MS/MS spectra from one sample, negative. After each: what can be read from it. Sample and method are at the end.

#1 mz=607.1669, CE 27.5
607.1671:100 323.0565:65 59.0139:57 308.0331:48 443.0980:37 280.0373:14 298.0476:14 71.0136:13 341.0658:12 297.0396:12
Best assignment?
Tentatively Diosmetin 8-C-(2''-rhamnosylglucoside), COc1ccc(-c2cc(=O)c3c(O)cc(O)c(C4OC(CO)C(O)C(O)C4OC4OC(C)C(O)C(O)C4O)c3o2)cc1O or a related isomer (C28H32O15, [M-H]-).
Possible structures for C28H32O15 [M-H]- (probability): COc1cc(-c2cc(=O)c3c(O)c(C4OC(CO)C(O)C(O)C4OC4OC(C)C(O)C(O)C4O)c(O)cc3o2)ccc1O: 0.06 | 2''-O-rhamnosylscoparin, COc1cc(-c2cc(=O)c3c(O)cc(O)c(C4OC(CO)C(O)C(O)C4OC4OC(C)C(O)C(O)C4O)c3o2)ccc1O: 0.06 | Diosmetin 8-C-(2''-rhamnosylglucoside), COc1ccc(-c2cc(=O)c3c(O)cc(O)c(C4OC(CO)C(O)C(O)C4OC4OC(C)C(O)C(O)C4O)c3o2)cc1O: 0.05 | other: 0.83
Assigned peaks: 607.1671: C28H31O15- precursor | 443.0980: C22H19O10- | 341.0658: C18H13O7- | 323.0565: C18H11O6- | 298.0476: C16H10O6-• | 297.0396: C16H9O6- | 71.0136: C3H3O2- | 59.0139: C2H3O2-

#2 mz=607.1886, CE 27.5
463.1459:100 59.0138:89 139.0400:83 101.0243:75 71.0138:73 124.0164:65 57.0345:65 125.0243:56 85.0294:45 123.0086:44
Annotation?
Tentative composition C25H35O17-.
Assigned peaks: 463.1459: C19H27O13- | 139.0400: C7H7O3- | 125.0243: C6H5O3- | 124.0164: C6H4O3-• | 101.0243: C4H5O3- | 85.0294: C4H5O2- | 71.0138: C3H3O2- | 59.0138: C2H3O2- | 57.0345: C3H5O-

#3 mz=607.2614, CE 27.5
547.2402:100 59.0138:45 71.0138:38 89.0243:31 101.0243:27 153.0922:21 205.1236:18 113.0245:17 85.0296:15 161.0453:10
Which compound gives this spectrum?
Likely formula C25H40O13 ([M+CH3COO]-, ion C27H43O15-).
Assigned peaks: 547.2402: C25H39O13- (loss of C2H4O2) | 205.1236: C13H17O2- | 161.0453: C6H9O5- | 153.0922: C9H13O2- | 113.0245: C5H5O3- | 101.0243: C4H5O3- | 89.0243: C3H5O3- | 85.0296: C4H5O2- | 71.0138: C3H3O2- | 59.0138: C2H3O2-

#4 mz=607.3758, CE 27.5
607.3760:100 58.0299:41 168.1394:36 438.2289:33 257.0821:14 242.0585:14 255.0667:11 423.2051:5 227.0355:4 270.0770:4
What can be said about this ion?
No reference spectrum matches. Ranked ion formulas (unconfirmed): C36H51N2O6-, score 0.17. Small ions: 168.1394 C10H18NO-, 58.0299 C2H4NO-.

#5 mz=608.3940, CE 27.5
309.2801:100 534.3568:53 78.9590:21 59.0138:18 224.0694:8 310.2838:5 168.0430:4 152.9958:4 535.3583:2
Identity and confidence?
Likely the lipid LPC 20:1 (C28H56NO7P, [M+CH3COO]-).
Assigned peaks: 534.3568: C27H53NO7P- (loss of C3H6O2) | 309.2801: C20H37O2- | 224.0694: C7H15NO5P- | 168.0430: C4H11NO4P- | 78.9590: O3P- | 59.0138: C2H3O2-

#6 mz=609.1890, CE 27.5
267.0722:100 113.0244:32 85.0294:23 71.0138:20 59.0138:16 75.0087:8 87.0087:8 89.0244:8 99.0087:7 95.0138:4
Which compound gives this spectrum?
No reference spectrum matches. No formula scored well. Small ions: 113.0244 C5H5O3-, 99.0087 C4H3O3-, 89.0244 C3H5O3-, 87.0087 C3H3O3-, 85.0294 C4H5O2-, 75.0087 C2H3O3-, 71.0138 C3H3O2-, 59.0138 C2H3O2-. Often a marker: 113.0244 (hexuronic acid or hexose fragment); isomers are possible.

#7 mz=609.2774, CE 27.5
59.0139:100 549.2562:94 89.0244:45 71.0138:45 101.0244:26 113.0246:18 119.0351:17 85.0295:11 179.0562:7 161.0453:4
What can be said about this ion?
Likely formula C25H42O13 ([M+CH3COO]-, ion C27H45O15-).
Assigned peaks: 549.2562: C25H41O13- (loss of C2H4O2) | 179.0562: C6H11O6- | 161.0453: C6H9O5- | 119.0351: C4H7O4- | 113.0246: C5H5O3- | 101.0244: C4H5O3- | 89.0244: C3H5O3- | 85.0295: C4H5O2- | 71.0138: C3H3O2- | 59.0139: C2H3O2-

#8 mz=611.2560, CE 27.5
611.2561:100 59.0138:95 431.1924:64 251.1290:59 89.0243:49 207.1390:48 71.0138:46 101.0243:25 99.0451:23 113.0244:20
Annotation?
Likely formula C26H44O16 ([M-H]-, ion C26H43O16-).
Assigned peaks: 611.2561: C26H43O16- precursor | 431.1924: C20H31O10- | 251.1290: C14H19O4- | 207.1390: C13H19O2- | 113.0244: C5H5O3- | 101.0243: C4H5O3- | 99.0451: C5H7O2- | 89.0243: C3H5O3- | 71.0138: C3H3O2- | 59.0138: C2H3O2-

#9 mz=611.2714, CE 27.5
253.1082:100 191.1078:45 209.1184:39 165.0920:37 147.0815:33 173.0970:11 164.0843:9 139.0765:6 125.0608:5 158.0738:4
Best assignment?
Tentative composition C30H43O13-.
Assigned peaks: 253.1082: C13H17O5- | 209.1184: C12H17O3- | 191.1078: C12H15O2- | 173.0970: C12H13O- | 165.0920: C10H13O2- | 147.0815: C10H11O- | 139.0765: C8H11O2- | 125.0608: C7H9O2-

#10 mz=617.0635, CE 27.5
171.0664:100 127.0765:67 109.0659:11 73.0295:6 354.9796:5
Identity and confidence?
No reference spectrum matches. Ranked ion formulas (unconfirmed): C23H21O20-, score 0.89. Top candidate: [M-H]- of C23H22O20. If C23H21O20-: main product ions: 354.9796 C9H7O15-, 171.0664 C8H11O4-, 127.0765 C7H11O2-, 109.0659 C7H9O-, 73.0295 C3H5O2-.

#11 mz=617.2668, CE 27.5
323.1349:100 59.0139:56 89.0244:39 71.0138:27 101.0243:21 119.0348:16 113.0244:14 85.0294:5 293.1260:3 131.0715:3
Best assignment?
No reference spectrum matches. No formula scored well. Small ions: 119.0348 C4H7O4-, 113.0244 C5H5O3-, 101.0243 C4H5O3-, 89.0244 C3H5O3-, 85.0294 C4H5O2-, 71.0138 C3H3O2-, 59.0139 C2H3O2-. Often a marker: 89.0244 (lactate); isomers are possible.

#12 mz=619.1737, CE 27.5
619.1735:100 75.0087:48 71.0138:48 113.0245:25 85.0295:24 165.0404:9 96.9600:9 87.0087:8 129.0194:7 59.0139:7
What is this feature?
Tentatively COC1C(C(=O)O)OC(OC2C(OC3COC(OC(CO)C(O)C(O)C(=O)O)C(O)C3O)OCC(O)C2O)C(O)C1O or a related isomer (C22H36O20, [M-H]-). Likely class: Organooxygen compounds.
Assigned peaks: 619.1735: C22H35O20- precursor | 165.0404: C5H9O6- | 129.0194: C5H5O4- | 113.0245: C5H5O3- | 87.0087: C3H3O3- | 85.0295: C4H5O2- | 75.0087: C2H3O3- | 71.0138: C3H3O2- | 59.0139: C2H3O2-

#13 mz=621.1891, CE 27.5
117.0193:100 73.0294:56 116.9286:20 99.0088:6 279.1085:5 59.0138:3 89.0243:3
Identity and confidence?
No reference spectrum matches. Ranked ion formulas (unconfirmed): C22H37O20-, score 0.76. If C22H37O20-: fragment formulas: 279.1085 C11H19O8-, 117.0193 C4H5O4-, 99.0088 C4H3O3-, 73.0294 C3H5O2-.

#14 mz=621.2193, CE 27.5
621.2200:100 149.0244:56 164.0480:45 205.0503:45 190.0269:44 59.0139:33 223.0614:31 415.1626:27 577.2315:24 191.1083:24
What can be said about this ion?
Tentative composition C30H37O14-.
Assigned peaks: 621.2200: C30H37O14- precursor | 223.0614: C11H11O5- | 205.0503: C11H9O4- | 191.1083: C12H15O2- | 190.0269: C10H6O4-• | 164.0480: C9H8O3-• | 149.0244: C8H5O3- | 59.0139: C2H3O2-

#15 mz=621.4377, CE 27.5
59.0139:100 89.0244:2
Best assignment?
Tentative composition C36H61O8-.
Assigned peaks: 59.0139: C2H3O2-

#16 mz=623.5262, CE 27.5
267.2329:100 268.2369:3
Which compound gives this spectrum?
Tentative composition C38H71O6-.
Assigned peaks: 267.2329: C17H31O2-

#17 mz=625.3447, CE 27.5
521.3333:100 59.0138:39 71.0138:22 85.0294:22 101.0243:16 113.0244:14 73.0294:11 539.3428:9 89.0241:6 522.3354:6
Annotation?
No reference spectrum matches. Ranked ion formulas (unconfirmed): C29H53O14-, score 0.81; C30H49N4O10-, score 0.18. If C29H53O14-: main product ions: 539.3428 C26H51O11-, 521.3333 C26H49O10-, 113.0244 C5H5O3-, 101.0243 C4H5O3-, 89.0241 C3H5O3-, 85.0294 C4H5O2-, 73.0294 C3H5O2-, 71.0138 C3H3O2-, 59.0138 C2H3O2-.

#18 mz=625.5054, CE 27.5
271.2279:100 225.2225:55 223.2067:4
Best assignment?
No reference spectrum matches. Ranked ion formulas (unconfirmed): C37H69O7-, score 0.88. If C37H69O7-: main product ions: 271.2279 C16H31O3-, 225.2225 C15H29O-.

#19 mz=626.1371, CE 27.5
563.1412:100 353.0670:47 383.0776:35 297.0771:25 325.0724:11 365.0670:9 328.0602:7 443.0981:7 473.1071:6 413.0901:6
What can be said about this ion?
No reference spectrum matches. Ranked ion formulas (unconfirmed): C26H28NO17-, score 0.78. Top candidate: [M-H]- of C26H29NO17. If C26H28NO17-: assigned ions: 473.1071 C23H21O11-, 443.0981 C22H19O10-, 383.0776 C20H15O8-, 365.0670 C20H13O7-, 353.0670 C19H13O7-, 325.0724 C18H13O6-, 297.0771 C17H13O5-.

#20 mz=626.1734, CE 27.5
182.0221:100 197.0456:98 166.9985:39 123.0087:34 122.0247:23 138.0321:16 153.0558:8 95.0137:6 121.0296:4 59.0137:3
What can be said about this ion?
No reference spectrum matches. Ranked ion formulas (unconfirmed): C27H32NO16-, score 0.83. Top candidate: [M-H]- of C27H33NO16. If C27H32NO16-: peaks explained: 197.0456 C9H9O5-, 153.0558 C8H9O3-, 122.0247 C6H4NO2-, 95.0137 C5H3O2-.

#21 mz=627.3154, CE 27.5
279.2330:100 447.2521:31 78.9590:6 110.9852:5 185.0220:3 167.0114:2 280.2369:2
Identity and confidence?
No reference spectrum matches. Ranked ion formulas (unconfirmed): C28H52O13P-, score 0.86. Top candidate: [M-H]- of C28H53O13P. If C28H52O13P-: peaks explained: 447.2521 C22H40O7P-, 279.2330 C18H31O2-, 110.9852 CH4O4P-, 78.9590 O3P-. Precursor loses C6H12O6 to 447.2521.

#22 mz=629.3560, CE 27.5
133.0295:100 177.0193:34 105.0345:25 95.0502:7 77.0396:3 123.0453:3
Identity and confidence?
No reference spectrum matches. Ranked ion formulas (unconfirmed): C32H53O12-, score 0.29. Small ions: 95.0502 C6H7O-.

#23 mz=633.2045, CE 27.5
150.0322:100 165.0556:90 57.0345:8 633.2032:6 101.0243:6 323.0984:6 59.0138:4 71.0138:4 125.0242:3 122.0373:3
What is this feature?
Tentative composition C27H37O17-.
Assigned peaks: 633.2032: C27H37O17- precursor | 323.0984: C12H19O10- | 165.0556: C9H9O3- | 150.0322: C8H6O3-• | 101.0243: C4H5O3- | 57.0345: C3H5O-

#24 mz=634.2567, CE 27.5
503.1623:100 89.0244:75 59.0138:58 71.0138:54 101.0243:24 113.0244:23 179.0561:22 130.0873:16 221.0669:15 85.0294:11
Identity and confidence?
Tentative composition C24H44NO18-.
Assigned peaks: 503.1623: C18H31O16- | 221.0669: C8H13O7- | 179.0561: C6H11O6- | 130.0873: C6H12NO2- | 113.0244: C5H5O3- | 101.0243: C4H5O3- | 89.0244: C3H5O3- | 85.0294: C4H5O2- | 71.0138: C3H3O2- | 59.0138: C2H3O2-

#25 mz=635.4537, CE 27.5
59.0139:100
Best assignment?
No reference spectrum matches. Ranked ion formulas (unconfirmed): C37H63O8-, score 0.51. Top candidate: [M-H]- of C37H64O8. Small ions: 59.0139 C2H3O2-.

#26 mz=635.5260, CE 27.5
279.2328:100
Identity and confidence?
Tentative composition C39H71O6-.
Assigned peaks: 279.2328: C18H31O2-

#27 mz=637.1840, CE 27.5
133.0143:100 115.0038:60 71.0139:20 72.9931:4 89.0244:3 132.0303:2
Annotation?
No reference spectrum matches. Ranked ion formulas (unconfirmed): C23H33N4O17-, score 0.18. Small ions: 115.0038 C4H3O4-, 71.0139 C3H3O2-.

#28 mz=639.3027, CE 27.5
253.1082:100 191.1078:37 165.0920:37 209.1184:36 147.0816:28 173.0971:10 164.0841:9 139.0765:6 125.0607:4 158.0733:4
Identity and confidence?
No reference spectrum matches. Ranked ion formulas (unconfirmed): C32H47O13-, score 0.78. Top candidate: [M-H]- of C32H48O13. If C32H47O13-: peaks explained: 253.1082 C13H17O5-, 209.1184 C12H17O3-, 191.1078 C12H15O2-, 173.0971 C12H13O-, 165.0920 C10H13O2-, 147.0816 C10H11O-, 139.0765 C8H11O2-, 125.0607 C7H9O2-.

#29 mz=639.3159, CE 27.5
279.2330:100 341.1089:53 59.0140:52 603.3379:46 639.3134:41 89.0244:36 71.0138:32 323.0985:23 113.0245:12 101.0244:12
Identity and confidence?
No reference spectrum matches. No formula scored well. Precursor loses HCl to 603.3379. Small ions: 113.0245 C5H5O3-, 101.0244 C4H5O3-, 89.0244 C3H5O3-, 71.0138 C3H3O2-, 59.0140 C2H3O2-. Often a marker: 89.0244 (lactate); isomers are possible.

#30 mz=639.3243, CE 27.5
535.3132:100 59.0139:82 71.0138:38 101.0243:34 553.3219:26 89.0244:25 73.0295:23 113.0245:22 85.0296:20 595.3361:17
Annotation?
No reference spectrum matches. Ranked ion formulas (unconfirmed): C29H51O15-, score 0.68. If C29H51O15-: fragments: 553.3219 C26H49O12-, 535.3132 C26H47O11-, 113.0245 C5H5O3-, 101.0243 C4H5O3-, 89.0244 C3H5O3-, 85.0296 C4H5O2-, 73.0295 C3H5O2-, 71.0138 C3H3O2-, 59.0139 C2H3O2-. Precursor loses C3H2O3 to 553.3219.

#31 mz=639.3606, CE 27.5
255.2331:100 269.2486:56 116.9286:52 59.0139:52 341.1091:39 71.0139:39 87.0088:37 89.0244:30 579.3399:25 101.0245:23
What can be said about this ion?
Likely formula C28H52O12 ([M+CH3COO]-, ion C30H55O14-).
Possible structures for C28H52O12 [M+CH3COO]- (probability): alpha,alpha'-Trehalose 6-palmitate, CCCCCCCCCCCCCCCC(=O)OCC1OC(OC2OC(CO)C(O)C(O)C2O)C(O)C(O)C1O: 0.06 | CCCCCCCCCCCCCCCC(=O)OC1C(CO)OC(OC2(CO)OC(CO)C(O)C2O)C(O)C1O: 0.05 | other: 0.89
Assigned peaks: 579.3399: C28H51O12- (loss of C2H4O2) | 341.1091: C12H21O11- | 269.2486: C17H33O2- | 255.2331: C16H31O2- | 101.0245: C4H5O3- | 89.0244: C3H5O3- | 87.0088: C3H3O3- | 71.0139: C3H3O2- | 59.0139: C2H3O2-

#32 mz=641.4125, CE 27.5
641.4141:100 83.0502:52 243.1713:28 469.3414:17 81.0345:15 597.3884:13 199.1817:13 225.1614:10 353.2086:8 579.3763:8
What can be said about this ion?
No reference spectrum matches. No formula scored well. Small ions: 83.0502 C5H7O-, 81.0345 C5H5O-.

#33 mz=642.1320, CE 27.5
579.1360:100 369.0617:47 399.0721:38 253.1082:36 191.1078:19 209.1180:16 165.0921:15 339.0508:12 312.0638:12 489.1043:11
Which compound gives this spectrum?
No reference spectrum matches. Ranked ion formulas (unconfirmed): C26H28NO18-, score 0.78. Top candidate: [M-H]- of C26H29NO18. If C26H28NO18-: fragments: 489.1043 C23H21O12-, 399.0721 C20H15O9-, 369.0617 C19H13O8-, 339.0508 C18H11O7-, 253.1082 C13H17O5-, 209.1180 C12H17O3-, 191.1078 C12H15O2-, 165.0921 C10H13O2-.

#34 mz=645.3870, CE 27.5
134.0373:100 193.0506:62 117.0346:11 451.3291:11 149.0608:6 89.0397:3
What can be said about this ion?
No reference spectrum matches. Ranked ion formulas (unconfirmed): C34H53N4O8-, score 0.15.

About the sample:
Organism listed for the study: Triticum aestivum
MS platform: Q Exactive
Dataset: Reference metabolome of Triticum aestivum, several tissues, redundant spectra removed
